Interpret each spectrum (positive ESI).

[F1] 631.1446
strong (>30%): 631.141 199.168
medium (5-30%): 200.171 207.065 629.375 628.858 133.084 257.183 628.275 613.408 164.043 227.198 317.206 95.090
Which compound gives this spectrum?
Composition C31H28NaO13+; not identified further. Another ion of the same compound would help confirm this. RT 5.7 min.

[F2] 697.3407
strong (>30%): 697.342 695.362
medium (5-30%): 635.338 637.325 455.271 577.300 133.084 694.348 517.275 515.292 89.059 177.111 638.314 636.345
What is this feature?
Tentative composition C33H54NaO14+. A better scan would help confirm this. RT 6.0 min.

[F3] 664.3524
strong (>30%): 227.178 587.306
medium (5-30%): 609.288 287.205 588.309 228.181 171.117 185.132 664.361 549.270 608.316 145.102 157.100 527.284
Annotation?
Tentative composition C31H54NO14+. Another ion of the same compound would help confirm this. Confidence 0.83. RT 5.7 min.
Peak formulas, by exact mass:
  587.306 C29H47O12+
  549.270 C29H41O10+
  527.284 C27H43O10+
  227.178 C17H23+
  185.132 C14H17+
  171.117 C13H15+
  157.100 C12H13+
  145.102 C11H13+

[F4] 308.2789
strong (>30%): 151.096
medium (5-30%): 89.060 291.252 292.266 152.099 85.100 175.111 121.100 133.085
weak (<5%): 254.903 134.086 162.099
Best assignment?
Likely formula C16H34O4 ([M+NH4]+, ion C16H38NO4+). Likely class: Organooxygen compounds. Confidence 0.87. RT 5.9 min.
Peak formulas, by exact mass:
  291.252 C16H35O4+
  151.096 C6H15O4+
  121.100 C9H13+
  85.100 C6H13+
Structure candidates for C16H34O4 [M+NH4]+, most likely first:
  2-[2-(2-decan-2-yloxyethoxy)ethoxy]ethanol, CCCCCCCCC(C)OCCOCCOCCO 8%
  2-[2-(2-decoxyethoxy)ethoxy]ethanol, CCCCCCCCCCOCCOCCOCCO 6%
  2-[2-(2-decan-3-yloxyethoxy)ethoxy]ethanol, CCCCCCCC(CC)OCCOCCOCCO 3%
  something else 83%

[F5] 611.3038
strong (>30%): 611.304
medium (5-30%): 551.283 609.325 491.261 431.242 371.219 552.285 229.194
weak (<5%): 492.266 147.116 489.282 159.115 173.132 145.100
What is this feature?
Tentative composition C29H48NaO12+. A better scan would help confirm this. Confidence 0.82. RT 6.0 min.
Peak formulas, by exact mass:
  611.304 C29H48NaO12+ precursor
  431.242 C23H36NaO6+
  371.219 C21H32NaO4+
  229.194 C17H25+
  173.132 C13H17+
  147.116 C11H15+
  145.100 C11H13+

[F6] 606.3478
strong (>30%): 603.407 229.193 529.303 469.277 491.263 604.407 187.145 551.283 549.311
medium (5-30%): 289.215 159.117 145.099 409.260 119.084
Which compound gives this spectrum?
Tentative composition C29H52NO12+. A better scan would help confirm this. RT 6.0 min.

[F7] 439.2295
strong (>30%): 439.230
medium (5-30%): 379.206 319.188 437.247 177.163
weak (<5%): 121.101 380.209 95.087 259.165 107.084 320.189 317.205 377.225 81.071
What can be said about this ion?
Tentative composition C21H36NaO8+. A better scan would help confirm this. Confidence 0.82. RT 5.7 min.
Peak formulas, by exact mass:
  439.230 C21H36NaO8+ precursor
  379.206 C19H32NaO6+
  259.165 C15H24NaO2+
  177.163 C13H21+
  121.101 C9H13+
  81.071 C6H9+

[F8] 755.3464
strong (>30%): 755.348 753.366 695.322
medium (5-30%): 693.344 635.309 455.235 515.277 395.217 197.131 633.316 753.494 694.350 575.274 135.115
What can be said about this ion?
Tentative composition C35H56NaO16+. Another ion of the same compound would help confirm this. RT 5.8 min.

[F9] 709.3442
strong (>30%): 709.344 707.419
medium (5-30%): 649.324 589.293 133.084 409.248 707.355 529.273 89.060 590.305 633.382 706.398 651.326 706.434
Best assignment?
Mass differences fit C2H4O2 to 649.324. Fragments with one fitting formula: 89.060 C4H9O2+. RT 6.0 min.

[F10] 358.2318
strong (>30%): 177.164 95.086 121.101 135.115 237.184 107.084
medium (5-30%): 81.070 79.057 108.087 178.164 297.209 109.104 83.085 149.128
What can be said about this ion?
Fragments with one fitting formula: 149.128 C6H17N2O2+, 121.101 C9H13+, 95.086 C7H11+, 83.085 C6H11+, 81.070 C6H9+. RT 5.7 min.

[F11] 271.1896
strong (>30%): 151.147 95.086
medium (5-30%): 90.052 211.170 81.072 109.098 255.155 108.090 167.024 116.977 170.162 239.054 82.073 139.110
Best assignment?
Tentative composition C15H27O4+. Some main peaks are unassigned, so the spectrum may be mixed. RT 5.8 min.

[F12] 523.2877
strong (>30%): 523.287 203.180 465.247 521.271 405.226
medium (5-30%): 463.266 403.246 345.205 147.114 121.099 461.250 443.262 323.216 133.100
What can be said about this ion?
Likely formula C26H44O9 ([M+Na]+, ion C26H44NaO9+). Confidence 0.83. RT 5.8 min.
Peak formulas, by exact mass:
  523.287 C26H44NaO9+ precursor
  463.266 C24H40NaO7+
  405.226 C23H33O6+
  203.180 C15H23+
  133.100 C10H13+

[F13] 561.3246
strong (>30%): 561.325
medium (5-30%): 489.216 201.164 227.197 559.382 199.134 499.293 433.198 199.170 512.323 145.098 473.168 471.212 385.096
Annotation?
Composition C26H50NaO11+; not identified further. A better scan would help confirm this. RT 5.7 min.

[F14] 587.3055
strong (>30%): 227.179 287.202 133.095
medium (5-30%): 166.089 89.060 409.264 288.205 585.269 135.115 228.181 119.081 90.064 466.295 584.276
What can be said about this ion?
Tentative composition C29H47O12+. A better scan would help confirm this. Some main peaks are unassigned, so the spectrum may be mixed. RT 5.7 min.

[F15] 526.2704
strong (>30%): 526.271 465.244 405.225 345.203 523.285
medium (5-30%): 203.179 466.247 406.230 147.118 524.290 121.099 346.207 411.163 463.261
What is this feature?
Unassigned. RT 5.8 min.

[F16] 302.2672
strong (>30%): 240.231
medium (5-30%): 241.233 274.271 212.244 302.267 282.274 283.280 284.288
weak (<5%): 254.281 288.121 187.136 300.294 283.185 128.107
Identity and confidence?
Tentative composition C17H36NO3+. A better scan would help confirm this. Confidence 0.67. RT 6.0 min.
Peak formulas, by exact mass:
  302.267 C17H36NO3+ precursor
  240.231 C15H30NO+
  128.107 C7H14NO+

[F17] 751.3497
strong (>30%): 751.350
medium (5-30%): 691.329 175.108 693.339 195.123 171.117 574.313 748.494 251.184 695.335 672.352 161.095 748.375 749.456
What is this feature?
Tentative composition C36H56NaO15+. RT 5.7 min.

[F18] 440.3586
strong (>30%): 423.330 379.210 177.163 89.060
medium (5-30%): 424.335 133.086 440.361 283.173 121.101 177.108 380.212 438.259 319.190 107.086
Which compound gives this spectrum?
Likely formula C22H46O7 ([M+NH4]+, ion C22H50NO7+). A better scan would help confirm this. Confidence 0.70. RT 5.9 min.
Peak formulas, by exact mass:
  440.361 C22H50NO7+ precursor
  423.330 C22H47O7+
  177.163 C13H21+
  133.086 C6H13O3+
  121.101 C9H13+
  107.086 C8H11+
  89.060 C4H9O2+
Structure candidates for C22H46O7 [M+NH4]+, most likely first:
  CCCCCCCCCCOCCOCCOCCOCCOCCOCCO 27%
  CCCCCCC(CCC)OCCOCCOCCOCCOCCOCCO 5%
  something else 68%

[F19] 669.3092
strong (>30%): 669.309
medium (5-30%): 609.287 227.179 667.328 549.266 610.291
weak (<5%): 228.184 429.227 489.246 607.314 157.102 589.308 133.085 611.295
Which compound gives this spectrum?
Tentative composition C31H50NaO14+. Confidence 0.71. RT 5.7 min.
Peak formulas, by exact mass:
  669.309 C31H50NaO14+ precursor
  609.287 C29H46NaO12+
  489.246 C25H38NaO8+
  227.179 C17H23+
  133.085 C6H13O3+

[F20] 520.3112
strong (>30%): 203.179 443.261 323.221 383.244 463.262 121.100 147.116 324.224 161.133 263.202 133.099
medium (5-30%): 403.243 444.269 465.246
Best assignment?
Composition C25H46NO10+; not identified further. A better scan would help confirm this. Confidence 0.94. RT 5.8 min.
Peak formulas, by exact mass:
  444.269 C23H40O8+•
  443.261 C23H39O8+
  383.244 C21H35O6+
  323.221 C19H31O4+
  203.179 C15H23+
  147.116 C11H15+

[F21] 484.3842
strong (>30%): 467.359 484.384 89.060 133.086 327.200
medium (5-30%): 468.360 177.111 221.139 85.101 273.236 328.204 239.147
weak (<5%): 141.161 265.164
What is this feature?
Tentatively CCCCCCCCCCOCCOCCOCCOCCOCCOCCOCCO or a related isomer (C24H50O8, [M+NH4]+). Confidence 0.58. RT 5.9 min.
Peak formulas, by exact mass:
  484.384 C24H54NO8+ precursor
  467.359 C24H51O8+
  327.200 C14H31O8+
  265.164 C12H25O6+
  221.139 C10H21O5+
  133.086 C6H13O3+
  89.060 C4H9O2+
  85.101 C6H13+
Structure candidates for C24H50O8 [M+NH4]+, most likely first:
  CCCCCCCCCCOCCOCCOCCOCCOCCOCCOCCO 58%
  CC(C)CCCCCCCOCCOCCOCCOCCOCCOCCOCCO 6%
  something else 36%

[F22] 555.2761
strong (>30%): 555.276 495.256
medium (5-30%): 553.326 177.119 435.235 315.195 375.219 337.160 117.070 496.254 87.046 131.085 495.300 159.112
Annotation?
Mass differences fit C2H4O2 to 495.256. Fragments with one fitting formula: 131.085 C10H11+, 117.070 C9H9+. RT 5.8 min.

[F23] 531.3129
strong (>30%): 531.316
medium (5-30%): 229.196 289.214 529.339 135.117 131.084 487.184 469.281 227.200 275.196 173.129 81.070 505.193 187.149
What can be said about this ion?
Fragments with one fitting formula: 135.117 C10H15+, 81.070 C6H9+. RT 6.0 min.

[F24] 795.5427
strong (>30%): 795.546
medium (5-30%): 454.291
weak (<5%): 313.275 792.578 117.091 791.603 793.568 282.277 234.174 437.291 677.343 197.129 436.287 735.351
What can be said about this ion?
Tentative composition C39H80NaO14+. Another ion of the same compound would help confirm this. RT 5.8 min.

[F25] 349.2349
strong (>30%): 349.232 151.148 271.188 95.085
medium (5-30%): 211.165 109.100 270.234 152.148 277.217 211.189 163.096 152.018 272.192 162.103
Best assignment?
Mass differences fit C6H6 to 271.188. Fragments with one fitting formula: 151.148 C11H19+, 95.085 C7H11+. RT 5.8 min.

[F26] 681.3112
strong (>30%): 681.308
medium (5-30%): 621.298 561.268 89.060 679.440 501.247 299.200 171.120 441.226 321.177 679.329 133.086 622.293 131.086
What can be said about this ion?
Tentative composition C32H50NaO14+. A better scan would help confirm this. Confidence 0.79. RT 5.7 min.
Peak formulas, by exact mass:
  681.308 C32H50NaO14+ precursor
  622.293 C30H47NaO12+•
  501.247 C26H38NaO8+
  441.226 C24H34NaO6+
  299.200 C20H27O2+
  133.086 C6H13O3+
  131.086 C10H11+
  89.060 C4H9O2+

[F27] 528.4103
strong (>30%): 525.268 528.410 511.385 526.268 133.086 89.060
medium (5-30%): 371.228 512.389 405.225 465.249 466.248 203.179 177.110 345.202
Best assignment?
Likely formula C26H54O9 ([M+NH4]+, ion C26H58NO9+). RT 5.9 min.

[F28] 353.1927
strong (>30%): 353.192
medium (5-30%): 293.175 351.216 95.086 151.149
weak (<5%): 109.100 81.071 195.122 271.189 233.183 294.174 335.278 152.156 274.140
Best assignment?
Tentative composition C17H30NaO6+. A better scan would help confirm this. Confidence 0.88. RT 5.8 min.
Peak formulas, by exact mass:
  353.192 C17H30NaO6+ precursor
  293.175 C17H25O4+
  195.122 C8H19O5+
  151.149 C11H19+
  109.100 C8H13+

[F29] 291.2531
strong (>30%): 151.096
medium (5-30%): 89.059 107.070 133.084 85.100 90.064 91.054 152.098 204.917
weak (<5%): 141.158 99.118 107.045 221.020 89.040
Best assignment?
Likely formula C16H34O4 ([M+H]+, ion C16H35O4+). A better scan would help confirm this. Confidence 0.91. RT 5.8 min.
Peak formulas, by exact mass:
  151.096 C6H15O4+
  107.070 C4H11O3+
  91.054 C7H7+
Structure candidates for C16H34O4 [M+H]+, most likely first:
  2-[2-(2-decoxyethoxy)ethoxy]ethanol, CCCCCCCCCCOCCOCCOCCO 44%
  2-[2-(2-decan-2-yloxyethoxy)ethoxy]ethanol, CCCCCCCCC(C)OCCOCCOCCO 13%
  2-[2-(2-decan-3-yloxyethoxy)ethoxy]ethanol, CCCCCCCC(CC)OCCOCCOCCO 4%
  something else 39%

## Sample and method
Sample origin: Homo sapiens
Instrument: maXis impact HD
Sample: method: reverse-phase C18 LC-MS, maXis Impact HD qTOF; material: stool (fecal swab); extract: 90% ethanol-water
Project: American Gut Phase 1 - Metabolomics
Tags: human, stool, fecal, metabolome
